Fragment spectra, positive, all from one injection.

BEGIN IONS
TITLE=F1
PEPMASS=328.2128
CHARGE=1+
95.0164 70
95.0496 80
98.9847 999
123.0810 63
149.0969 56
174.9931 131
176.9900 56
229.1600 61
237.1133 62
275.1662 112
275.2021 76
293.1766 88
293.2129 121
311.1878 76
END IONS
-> Best ion formula, uncertain: C17H30NO5+. Much of the strong signal is not assigned to this ion. RT 140 s.

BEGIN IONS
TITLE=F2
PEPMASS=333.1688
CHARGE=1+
57.0707 80 C4H9+
67.0549 81 C5H7+
69.0706 83 C5H9+
81.0705 159 C6H9+
83.0861 77 C6H11+
85.0653 59 C5H9O+
95.0860 190 C7H11+
98.9847 180
107.0861 77 C8H11+
109.1018 165 C8H13+
121.1018 94 C9H13+
123.1174 71 C9H15+
279.2330 148
333.1686 999 C17H26NaO5+ (precursor)
END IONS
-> Best ion formula, uncertain: C17H26NaO5+. (p = 0.81). RT 142 s.

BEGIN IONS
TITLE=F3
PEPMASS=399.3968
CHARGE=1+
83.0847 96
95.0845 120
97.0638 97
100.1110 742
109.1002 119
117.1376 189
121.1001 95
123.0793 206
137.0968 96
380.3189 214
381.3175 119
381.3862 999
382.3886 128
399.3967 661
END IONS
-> Best ion formula, uncertain: C24H51N2O2+. RT 142 s.

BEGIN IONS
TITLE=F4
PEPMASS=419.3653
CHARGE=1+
67.0550 187 C5H7+
95.0861 272 C7H11+
97.0654 595 C6H9O+
99.0446 585 C5H7O2+
105.0705 999 C8H9+
109.1018 310 C8H13+
111.0810 177 C7H11O+
113.0603 317 C6H9O2+
117.0705 341 C9H9+
123.0810 324 C8H11O+
131.0862 405 C10H11+
229.1447 172
384.3282 937 C26H42NO+
401.3568 335
END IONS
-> The ion is C26H47N2O2+. This scan alone may not settle the call. (p = 0.93). RT 143 s.

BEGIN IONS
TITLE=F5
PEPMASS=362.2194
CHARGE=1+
55.0550 288 C4H7+
57.0343 270 C3H5O+
67.0549 226 C5H7+
69.0705 359 C5H9+
71.0498 258 C4H7O+
95.0164 387
95.0860 323 C7H11+
97.0653 791 C6H9O+
99.0446 999 C5H7O2+
101.0602 485 C5H9O2+
111.0446 260 C6H7O2+
111.0810 344 C7H11O+
113.0602 450 C6H9O2+
123.0810 277 C8H11O+
END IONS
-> Best ion formula, uncertain: C17H32NO7+. (p = 0.59). RT 143 s.
Candidates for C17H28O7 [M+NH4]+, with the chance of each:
  Monic acid A, CC(=CC(=O)O)CC1OCC(CC2OC2C(C)C(C)O)C(O)C1O, p=33%
  CC(=CC(=O)O)C(O)C1OCC(CC=CC(C)C(C)O)C(O)C1O, p=5%
  something else, p=62%

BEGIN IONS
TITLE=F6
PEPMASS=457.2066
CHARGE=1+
71.0862 102 C5H11+
89.0602 281 C4H9O2+
97.0652 116 C6H9O+
109.1018 96 C8H13+
121.0631 385 C6H10NaO+
123.0423 673 C5H8NaO2+
123.0810 206 C8H11O+
133.0866 126 C6H13O3+
137.0580 999 C6H10NaO2+
164.0817 168
179.0688 134 C8H12NaO3+
193.0845 115 C9H14NaO3+
197.0796 140 C8H14NaO4+
457.2098 110 C20H34NaO10+ (precursor)
END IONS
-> Ion C20H34NaO10+, likely [M+Na]+ of C20H34O10; structure open. (p = 0.84). RT 145 s.

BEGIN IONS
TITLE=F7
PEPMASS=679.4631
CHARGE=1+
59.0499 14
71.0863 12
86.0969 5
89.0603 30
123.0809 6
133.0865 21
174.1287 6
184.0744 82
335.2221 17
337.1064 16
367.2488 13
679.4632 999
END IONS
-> Low-mass fragments fit 174.1287 C12H16N+, 133.0865 C6H13O3+, 123.0809 C8H11O+, 89.0603 C4H9O2+, 86.0969 C5H12N+, 71.0863 C5H11+, 59.0499 C3H7O+. RT 147 s.

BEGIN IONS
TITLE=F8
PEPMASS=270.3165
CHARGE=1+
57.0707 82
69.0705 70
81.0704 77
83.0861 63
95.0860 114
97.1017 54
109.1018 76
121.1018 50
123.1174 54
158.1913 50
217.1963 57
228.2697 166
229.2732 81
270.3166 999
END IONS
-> Best ion formula, uncertain: C18H40N+. RT 148 s.

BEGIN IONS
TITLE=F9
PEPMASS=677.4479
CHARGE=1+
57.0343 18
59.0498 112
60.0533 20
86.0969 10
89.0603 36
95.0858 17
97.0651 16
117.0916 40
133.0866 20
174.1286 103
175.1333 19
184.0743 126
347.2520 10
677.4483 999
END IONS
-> Low-mass fragments fit 174.1286 C12H16N+, 133.0866 C6H13O3+, 117.0916 C6H13O2+, 97.0651 C6H9O+, 95.0858 C7H11+, 89.0603 C4H9O2+, 86.0969 C5H12N+, 59.0498 C3H7O+, 57.0343 C3H5O+. RT 148 s.

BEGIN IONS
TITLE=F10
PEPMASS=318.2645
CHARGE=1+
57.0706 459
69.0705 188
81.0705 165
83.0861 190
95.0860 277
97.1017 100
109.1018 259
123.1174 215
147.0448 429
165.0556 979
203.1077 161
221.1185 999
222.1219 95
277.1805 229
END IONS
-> Low-mass fragments fit 109.1018 C8H13+, 97.1017 C7H13+, 95.0860 C7H11+, 83.0861 C6H11+, 81.0705 C6H9+, 69.0705 C5H9+, 57.0706 C4H9+. RT 149 s.

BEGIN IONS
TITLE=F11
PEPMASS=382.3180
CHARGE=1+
57.0706 244 C4H9+
59.0499 608 C3H7O+
69.0705 67 C5H9+
71.0862 325 C5H11+
85.1017 202 C6H13+
89.0602 999 C4H9O2+
103.0759 69 C5H11O2+
115.1124 107 C7H15O+
117.0916 69 C6H13O2+
133.0866 462 C6H13O3+
173.1546 125 C10H21O2+
177.1133 91 C8H17O4+
239.1500 173 C10H23O6+
365.2919 284 C19H41O6+
END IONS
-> [M+NH4]+ of C19H40O6; a weak lead is 3,6,9,12,15-Pentaoxatetracosan-1-ol, CCCCCCCCCOCCOCCOCCOCCOCCO or something close to it. Likely class: Organooxygen compounds. (p = 0.50). RT 149 s.
Candidates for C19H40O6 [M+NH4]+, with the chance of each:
  3,6,9,12,15-Pentaoxatetracosan-1-ol, CCCCCCCCCOCCOCCOCCOCCOCCO, p=31%
  CC(C)CCCCCCOCCOCCOCCOCCOCCO, p=6%
  CCC(C)CCCCCOCCOCCOCCOCCOCCO, p=5%
  something else, p=58%

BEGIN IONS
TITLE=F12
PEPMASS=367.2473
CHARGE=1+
57.0707 34 C4H9+
69.0705 19 C5H9+
81.0704 25 C6H9+
83.0860 18 C6H11+
95.0860 34 C7H11+
107.0861 21 C8H11+
109.1017 40 C8H13+
121.1018 49 C9H13+
123.0810 59 C8H11O+
123.1174 23 C9H15+
149.0239 19
199.1702 115 C12H23O2+
200.1736 36
367.2473 999 C19H36NaO5+ (precursor)
END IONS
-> Best ion formula, uncertain: C19H36NaO5+. (p = 0.63). RT 149 s.

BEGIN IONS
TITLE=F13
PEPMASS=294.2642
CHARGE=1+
57.0707 347 C4H9+
69.0706 159 C5H9+
71.0862 435 C5H11+
81.0705 189 C6H9+
85.1017 238 C6H13+
89.0602 999
95.0860 300 C7H11+
107.0861 146 C8H11+
109.1018 274 C8H13+
133.0866 231
149.1333 201 C11H17+
151.0974 773 C6H15O4+
277.2161 184
277.2395 183 C15H33O4+
END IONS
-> Ion C15H36NO4+, likely [M+NH4]+ of C15H32O4; structure open. Likely class: Organooxygen compounds. (p = 0.90). RT 151 s.
Candidates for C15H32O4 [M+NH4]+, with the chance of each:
  2-[2-(2-nonoxyethoxy)ethoxy]ethanol, CCCCCCCCCOCCOCCOCCO, p=52%
  2-[2-[2-(7-methyloctoxy)ethoxy]ethoxy]ethanol, CC(C)CCCCCCOCCOCCOCCO, p=3%
  something else, p=45%

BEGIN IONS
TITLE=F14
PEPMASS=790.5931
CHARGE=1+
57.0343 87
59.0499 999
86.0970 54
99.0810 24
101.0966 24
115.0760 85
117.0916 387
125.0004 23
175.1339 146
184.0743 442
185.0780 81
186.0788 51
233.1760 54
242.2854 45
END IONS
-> Low-mass fragments fit 117.0916 C6H13O2+, 115.0760 C6H11O2+, 86.0970 C5H12N+, 59.0499 C3H7O+, 57.0343 C3H5O+. RT 153 s.

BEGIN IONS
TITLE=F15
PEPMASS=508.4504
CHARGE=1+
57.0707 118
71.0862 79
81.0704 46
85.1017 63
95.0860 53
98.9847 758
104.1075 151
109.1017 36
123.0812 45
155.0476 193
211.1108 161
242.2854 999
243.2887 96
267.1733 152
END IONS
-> Tentative formulas, best first: C28H63NO4P+ (95% of fragment height). Low-mass fragments fit 104.1075 C5H14NO+, 95.0860 C7H11+, 85.1017 C6H13+, 71.0862 C5H11+, 57.0707 C4H9+. RT 153 s.
